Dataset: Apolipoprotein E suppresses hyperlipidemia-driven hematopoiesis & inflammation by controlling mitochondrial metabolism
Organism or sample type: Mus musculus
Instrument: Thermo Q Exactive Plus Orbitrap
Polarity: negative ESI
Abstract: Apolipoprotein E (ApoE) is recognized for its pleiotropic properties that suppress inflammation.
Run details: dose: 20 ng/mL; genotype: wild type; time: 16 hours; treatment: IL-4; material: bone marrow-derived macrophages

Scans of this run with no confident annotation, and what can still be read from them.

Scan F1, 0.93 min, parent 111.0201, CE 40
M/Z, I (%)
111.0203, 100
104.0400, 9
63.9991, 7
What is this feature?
Ion formula probably C4H3N2O2-. This scan alone may not settle the call. The spectrum may be mixed.

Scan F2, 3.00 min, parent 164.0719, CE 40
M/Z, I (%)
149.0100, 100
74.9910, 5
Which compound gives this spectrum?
Ion formula C9H10NO2-; adduct and structure open. Some main peaks are unassigned, so the spectrum may be mixed.

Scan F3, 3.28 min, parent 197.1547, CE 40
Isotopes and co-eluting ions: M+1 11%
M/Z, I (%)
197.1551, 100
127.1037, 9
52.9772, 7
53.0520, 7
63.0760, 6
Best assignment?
Ion formula C12H21O2-; adduct and structure open.

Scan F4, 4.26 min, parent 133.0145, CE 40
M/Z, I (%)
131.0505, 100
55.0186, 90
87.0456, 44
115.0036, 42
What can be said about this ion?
Ion formula C4H5O5-; adduct and structure open. The spectrum may be mixed.

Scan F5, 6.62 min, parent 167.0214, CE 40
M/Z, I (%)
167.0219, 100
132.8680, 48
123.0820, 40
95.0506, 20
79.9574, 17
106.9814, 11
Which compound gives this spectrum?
Formula: undetermined. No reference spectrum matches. The spectrum may be mixed.

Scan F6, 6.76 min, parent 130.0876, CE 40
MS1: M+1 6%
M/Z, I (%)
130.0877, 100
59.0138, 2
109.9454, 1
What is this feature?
Ion formula C6H12NO2-; adduct and structure open. This scan alone may not settle the call. Confidence 0.97.
Peak assignments: 59.0138 C2H3O2-; 130.0877 C6H12NO2- (precursor)

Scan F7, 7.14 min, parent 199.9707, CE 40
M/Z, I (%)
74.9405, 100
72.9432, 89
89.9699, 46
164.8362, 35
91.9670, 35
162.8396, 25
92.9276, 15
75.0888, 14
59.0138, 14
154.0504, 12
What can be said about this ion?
Reads as inorganic or metal-containing ion. Confidence 0.80. The spectrum may be mixed.

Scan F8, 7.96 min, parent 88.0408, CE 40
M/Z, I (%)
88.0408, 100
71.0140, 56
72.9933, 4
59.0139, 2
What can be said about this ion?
Neutral losses: NH3 to 71.0140. Small ions: 71.0140 C3H3O2-. Formula: undetermined. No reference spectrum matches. The spectrum may be mixed.

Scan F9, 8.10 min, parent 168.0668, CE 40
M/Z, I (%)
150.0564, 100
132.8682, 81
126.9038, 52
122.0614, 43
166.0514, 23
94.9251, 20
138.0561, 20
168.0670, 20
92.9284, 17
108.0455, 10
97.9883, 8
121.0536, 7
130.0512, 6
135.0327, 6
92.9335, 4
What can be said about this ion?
Ion formula C8H10NO3-; adduct and structure open. The spectrum may be mixed.

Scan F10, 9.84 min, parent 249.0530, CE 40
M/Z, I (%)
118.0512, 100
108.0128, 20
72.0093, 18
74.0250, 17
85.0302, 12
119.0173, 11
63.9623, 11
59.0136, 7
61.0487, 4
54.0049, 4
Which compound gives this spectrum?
Small ions: 85.0302 C4H5O2-, 74.0250 C2H4NO2-, 72.0093 C2H2NO2-, 59.0136 C2H3O2-. Often a marker: 74.0250 (glycinate); isomers are possible. Tentative formulas, best first: C11H9N2O5- (score 0.11, explains 61%). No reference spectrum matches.

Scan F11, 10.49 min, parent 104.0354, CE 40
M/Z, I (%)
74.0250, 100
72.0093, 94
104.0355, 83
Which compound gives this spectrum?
[M-H]- of C3H7NO3, probably SERINE, NC(CO)C(=O)O. Class: Carboxylic acids and derivatives. Confidence 0.89.
Possible structures for C3H7NO3 [M-H]- (probability): 0.89 SERINE, NC(CO)C(=O)O; 0.11 none of these
Peak assignments: 72.0093 C2H2NO2-; 74.0250 C2H4NO2- glycinate; 104.0355 C3H6NO3- (precursor)

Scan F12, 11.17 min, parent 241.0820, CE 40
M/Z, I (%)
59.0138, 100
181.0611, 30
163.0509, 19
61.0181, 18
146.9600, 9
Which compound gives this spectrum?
Neutral losses: C2H4O2 to 181.0611. Small ions: 59.0138 C2H3O2-. Tentative formulas, best first: C10H13N2O5- (score 0.23, explains 73%). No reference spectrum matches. The spectrum may be mixed.

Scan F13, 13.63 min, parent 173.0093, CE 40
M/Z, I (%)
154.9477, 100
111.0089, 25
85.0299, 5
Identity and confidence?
Ion formula C6H5O6-; adduct and structure open. Another ion of the same compound would help confirm this. Some main peaks are unassigned, so the spectrum may be mixed. The spectrum may be mixed.

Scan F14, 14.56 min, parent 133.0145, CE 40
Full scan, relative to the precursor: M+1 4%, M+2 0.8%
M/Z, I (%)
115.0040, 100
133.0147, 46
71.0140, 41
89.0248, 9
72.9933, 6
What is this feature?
[M-H]- of C4H6O5, probably Malic acid, O=C(O)CC(O)C(=O)O. Class: Hydroxy acids and derivatives. Confidence 0.83.
Possible structures for C4H6O5 [M-H]- (probability): 0.83 Malic acid, O=C(O)CC(O)C(=O)O; 0.03 2,3-dihydroxy-4-oxobutanoic acid, O=CC(O)C(O)C(=O)O; 0.14 none of these
Peak assignments: 71.0140 C3H3O2-; 72.9933 C2HO3-; 89.0248 C3H5O3-; 115.0040 C4H3O4-; 133.0147 C4H5O5- (precursor)

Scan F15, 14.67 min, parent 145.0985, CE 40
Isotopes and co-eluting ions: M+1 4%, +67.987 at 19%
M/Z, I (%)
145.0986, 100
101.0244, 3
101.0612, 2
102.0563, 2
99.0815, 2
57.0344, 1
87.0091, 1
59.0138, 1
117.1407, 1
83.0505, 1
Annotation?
Ion formula C6H13N2O2-; adduct and structure open. Confidence 1.00.
Peak assignments: 57.0344 C3H5O-; 59.0138 C2H3O2-; 83.0505 C5H7O-; 101.0612 C5H9O2-; 102.0563 C4H8NO2-; 145.0986 C6H13N2O2- (precursor)

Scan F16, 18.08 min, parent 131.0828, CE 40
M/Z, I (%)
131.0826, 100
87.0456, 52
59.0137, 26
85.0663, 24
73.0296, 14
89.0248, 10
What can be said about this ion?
Small ions: 87.0456 C4H7O2-, 85.0663 C5H9O-, 73.0296 C3H5O2-, 59.0137 C2H3O2-. Formula: undetermined. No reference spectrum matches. The spectrum may be mixed.
